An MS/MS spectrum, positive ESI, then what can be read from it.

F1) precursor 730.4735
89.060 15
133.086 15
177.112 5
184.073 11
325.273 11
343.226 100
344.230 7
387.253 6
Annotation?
Small ions: 133.086 C6H13O3+, 89.060 C4H9O2+. Formula: undetermined. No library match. It comes off at 2621 s.

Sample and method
Sample origin: Aspergillus nidulans
MS platform: Q Exactive
Preparation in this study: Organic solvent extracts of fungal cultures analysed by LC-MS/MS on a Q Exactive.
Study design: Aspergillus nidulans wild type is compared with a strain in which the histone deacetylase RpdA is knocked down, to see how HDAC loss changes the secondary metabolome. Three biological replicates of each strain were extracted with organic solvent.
Genotype: wild type
Strain: FGSC A4
Extract: organic solvent extract
Project: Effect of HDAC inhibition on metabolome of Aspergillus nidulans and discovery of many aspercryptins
